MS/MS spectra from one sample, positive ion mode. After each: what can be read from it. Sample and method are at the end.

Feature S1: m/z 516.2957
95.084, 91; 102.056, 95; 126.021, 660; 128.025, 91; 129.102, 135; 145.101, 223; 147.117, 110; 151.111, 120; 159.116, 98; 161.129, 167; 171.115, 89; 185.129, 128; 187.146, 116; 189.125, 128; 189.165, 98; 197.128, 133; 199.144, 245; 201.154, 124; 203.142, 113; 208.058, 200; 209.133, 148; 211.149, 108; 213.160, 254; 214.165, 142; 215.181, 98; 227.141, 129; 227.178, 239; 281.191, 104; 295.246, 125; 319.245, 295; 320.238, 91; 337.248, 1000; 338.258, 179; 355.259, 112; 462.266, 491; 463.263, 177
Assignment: Likely Taurocholic acid, CC(CCC(=O)NCCS(=O)(=O)O)C1CCC2C3C(O)CC4CC(O)CCC4(C)C3CC(O)C12C or a close isomer (C26H45NO7S, [M+H]+). Estimated probability 0.84. It comes off at 334 s.
Fragment ions: m/z 95.084 C7H11+; m/z 102.056 C4H8NO2+; m/z 145.101 C11H13+; m/z 147.117 C11H15+; m/z 151.111 C10H15O+; m/z 159.116 C12H15+; m/z 189.125 C13H17O+; m/z 189.165 C14H21+; m/z 203.142 C14H19O+; m/z 209.133 C16H17+; m/z 227.141 C16H19O+; m/z 227.178 C17H23+; m/z 295.246 C19H35S+; m/z 355.259 C24H35O2+; m/z 462.266 C26H40NO4S+
Structure candidates for C26H45NO7S [M+H]+, most likely first: 7% CC(CCC(=O)NCCS(=O)(=O)O)C1CCC2C3(O)CCC4CC(O)CCC4(C)C3CC(O)C12C; 5% taurohyocholic acid, CC(CCC(=O)NCCS(=O)(=O)O)C1CCC2C3C(O)C(O)C4CC(O)CCC4(C)C3CCC12C; 4% CC(CCC(=O)NCCS(=O)(=O)O)C1CCC2C3C(O)CC4CC(O)CCC4(C)C3C(O)CC12C; 3% Taurocholic acid, CC(CCC(=O)NCCS(=O)(=O)O)C1CCC2C3C(O)CC4CC(O)CCC4(C)C3CC(O)C12C; 81% other

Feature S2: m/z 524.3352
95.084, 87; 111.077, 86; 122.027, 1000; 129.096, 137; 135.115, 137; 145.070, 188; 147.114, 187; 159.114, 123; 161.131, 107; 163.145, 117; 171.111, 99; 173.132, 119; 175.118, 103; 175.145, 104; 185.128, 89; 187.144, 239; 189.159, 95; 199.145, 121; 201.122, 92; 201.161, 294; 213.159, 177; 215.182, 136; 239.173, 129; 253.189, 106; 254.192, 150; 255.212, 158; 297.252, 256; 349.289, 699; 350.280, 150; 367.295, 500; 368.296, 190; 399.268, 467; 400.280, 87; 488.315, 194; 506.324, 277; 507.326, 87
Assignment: Best ion formula, uncertain: C29H50NO5S+. Estimated probability 0.54. It comes off at 321 s.
Fragment ions: m/z 95.084 C7H11+; m/z 122.027 C3H8NO2S+; m/z 135.115 C10H15+; m/z 145.070 C7H13OS+; m/z 173.132 C13H17+; m/z 399.268 C26H39OS+; m/z 488.315 C29H46NO3S+; m/z 506.324 C29H48NO4S+

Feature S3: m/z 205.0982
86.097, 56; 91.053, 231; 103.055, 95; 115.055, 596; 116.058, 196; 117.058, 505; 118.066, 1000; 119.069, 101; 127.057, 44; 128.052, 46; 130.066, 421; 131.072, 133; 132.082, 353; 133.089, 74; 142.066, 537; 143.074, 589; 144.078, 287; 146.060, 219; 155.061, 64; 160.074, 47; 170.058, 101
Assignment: Tentatively Tryptophan, NC(Cc1c[nH]c2ccccc12)C(=O)O (C11H12N2O2, [M+H]+). Estimated probability 0.51. It comes off at 196 s.
Fragment ions: m/z 91.053 C7H7+; m/z 103.055 C8H7+; m/z 115.055 C9H7+; m/z 118.066 C8H8N+; m/z 130.066 C9H8N+; m/z 132.082 C9H10N+; m/z 142.066 C10H8N+; m/z 146.060 C9H8NO+; m/z 155.061 C10H7N2+; m/z 160.074 C10H10NO+
Structure candidates for C11H12N2O2 [M+H]+, most likely first: 51% Tryptophan, NC(Cc1c[nH]c2ccccc12)C(=O)O; 49% other

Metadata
Organism or sample type: Mus musculus
Acquired on: maXis
Run details: material: jejunum; background: antibiotic treated (ampicillin, vancomycin, neomycin, metronidazole); treatment: gavage of Tyrosocholic acid; method: C18 reverse phase, ESI positive, maXis Impact HD; health: healthy; extract: methanol-water (7:3)
Data set: Antibiotic Mice All Tissue
Tags: Antibiotics, Bile Acids, Mice tissue
Accession: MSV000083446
